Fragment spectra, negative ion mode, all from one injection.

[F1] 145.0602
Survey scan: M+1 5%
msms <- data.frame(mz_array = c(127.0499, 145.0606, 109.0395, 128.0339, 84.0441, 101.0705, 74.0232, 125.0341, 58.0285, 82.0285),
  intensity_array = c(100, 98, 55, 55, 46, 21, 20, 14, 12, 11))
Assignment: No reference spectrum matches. No formula scored well. Precursor loses NH3 to 128.0339, H2O to 127.0499, 2 H2O to 109.0395, CO2 to 101.0705. RT 725 s.

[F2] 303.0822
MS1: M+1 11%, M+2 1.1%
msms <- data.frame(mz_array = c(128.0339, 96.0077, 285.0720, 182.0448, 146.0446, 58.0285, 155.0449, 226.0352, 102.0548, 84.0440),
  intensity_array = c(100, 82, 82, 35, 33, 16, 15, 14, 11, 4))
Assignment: Likely spaglumic acid, CC(=O)NC(CC(=O)O)C(=O)NC(CCC(=O)O)C(=O)O or a close isomer (C11H16N2O8, [M-H]-). RT 753 s.

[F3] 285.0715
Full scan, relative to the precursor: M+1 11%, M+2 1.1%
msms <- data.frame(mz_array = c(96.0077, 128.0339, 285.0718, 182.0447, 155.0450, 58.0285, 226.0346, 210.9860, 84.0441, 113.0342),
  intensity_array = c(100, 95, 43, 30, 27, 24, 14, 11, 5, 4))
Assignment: The ion is C11H13N2O7-. RT 753 s.

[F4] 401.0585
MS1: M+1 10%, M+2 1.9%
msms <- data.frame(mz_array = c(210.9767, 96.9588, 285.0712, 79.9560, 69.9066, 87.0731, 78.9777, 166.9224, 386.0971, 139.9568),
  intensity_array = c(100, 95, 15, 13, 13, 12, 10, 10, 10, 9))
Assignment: Likely inorganic or metal-containing ion. Estimated probability 0.65. RT 753 s.

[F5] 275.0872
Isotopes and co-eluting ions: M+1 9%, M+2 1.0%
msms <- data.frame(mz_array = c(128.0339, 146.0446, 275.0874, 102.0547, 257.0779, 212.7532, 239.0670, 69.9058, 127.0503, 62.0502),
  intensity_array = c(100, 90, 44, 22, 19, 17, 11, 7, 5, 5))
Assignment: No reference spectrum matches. No formula scored well. Precursor loses H2O to 257.0779, 2 H2O to 239.0670. RT 772 s.

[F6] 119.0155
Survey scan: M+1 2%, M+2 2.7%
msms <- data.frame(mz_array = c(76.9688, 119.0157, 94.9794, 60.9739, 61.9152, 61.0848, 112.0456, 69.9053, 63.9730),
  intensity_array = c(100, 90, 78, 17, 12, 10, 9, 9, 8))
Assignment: Likely inorganic or metal-containing ion. Estimated probability 0.80. RT 830 s.

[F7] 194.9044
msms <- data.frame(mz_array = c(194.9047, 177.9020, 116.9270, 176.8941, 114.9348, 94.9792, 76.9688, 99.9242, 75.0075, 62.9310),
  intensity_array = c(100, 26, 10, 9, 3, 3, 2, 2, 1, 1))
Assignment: Likely inorganic or metal-containing ion. Estimated probability 0.80. RT 843 s.

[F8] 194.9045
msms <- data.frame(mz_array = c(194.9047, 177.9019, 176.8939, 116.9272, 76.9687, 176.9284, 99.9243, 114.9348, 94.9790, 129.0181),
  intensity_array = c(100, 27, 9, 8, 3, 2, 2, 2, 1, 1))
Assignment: Likely inorganic or metal-containing ion. Estimated probability 0.80. RT 920 s.

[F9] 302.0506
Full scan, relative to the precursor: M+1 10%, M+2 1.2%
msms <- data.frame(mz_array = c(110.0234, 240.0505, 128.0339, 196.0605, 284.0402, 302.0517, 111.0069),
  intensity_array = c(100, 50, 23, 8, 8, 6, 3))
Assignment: The ion is C11H12NO9-. This ion alone may not settle the call. RT 940 s.

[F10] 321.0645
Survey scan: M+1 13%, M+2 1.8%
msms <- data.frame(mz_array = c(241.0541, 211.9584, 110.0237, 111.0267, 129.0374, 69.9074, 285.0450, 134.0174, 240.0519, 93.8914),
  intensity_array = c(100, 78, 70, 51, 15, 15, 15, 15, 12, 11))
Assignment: The ion is C11H14NO10-. What was isolated is the M+1 isotope of that ion. RT 940 s.

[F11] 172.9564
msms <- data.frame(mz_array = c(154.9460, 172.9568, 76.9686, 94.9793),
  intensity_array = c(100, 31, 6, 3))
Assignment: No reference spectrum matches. Tentative formulas, best first: C7H3Cl2O- (score 0.35, explains 62%). Precursor loses H2O to 154.9460. RT 954 s.

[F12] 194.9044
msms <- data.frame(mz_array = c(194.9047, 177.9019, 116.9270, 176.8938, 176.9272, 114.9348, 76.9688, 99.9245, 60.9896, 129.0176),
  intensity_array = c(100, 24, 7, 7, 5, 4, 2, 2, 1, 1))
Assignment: Likely inorganic or metal-containing ion. Estimated probability 0.80. RT 997 s.

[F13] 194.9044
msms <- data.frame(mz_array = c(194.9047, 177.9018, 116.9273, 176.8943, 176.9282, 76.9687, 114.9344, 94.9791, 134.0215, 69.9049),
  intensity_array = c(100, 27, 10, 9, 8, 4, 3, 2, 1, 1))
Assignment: Likely inorganic or metal-containing ion. Estimated probability 0.80. RT 1113 s.

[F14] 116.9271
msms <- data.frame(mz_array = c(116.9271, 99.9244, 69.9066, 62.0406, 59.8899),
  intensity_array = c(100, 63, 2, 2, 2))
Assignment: Likely inorganic or metal-containing ion. Estimated probability 0.65. RT 1185 s.

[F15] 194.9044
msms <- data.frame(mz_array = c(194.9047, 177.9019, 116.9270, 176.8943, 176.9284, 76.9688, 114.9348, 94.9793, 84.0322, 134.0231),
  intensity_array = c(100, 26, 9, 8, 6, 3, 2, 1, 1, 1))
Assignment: Likely inorganic or metal-containing ion. Estimated probability 0.80. RT 1190 s.

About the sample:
Organism: Mus musculus
Instrument: Thermo Q Exactive Orbitrap
Sample metadata: treatment: vehicle (PBS); time: postnatal day 17; health: oxygen-induced retinopathy; material: retina; strain: C57BL/6J; chromatography: HILIC; SeQuant ZIC-pHILIC (150 x 2.1mm, 5um)
Study: Exogenous L-serine supply protects against retinopathy of prematurity in a murine model
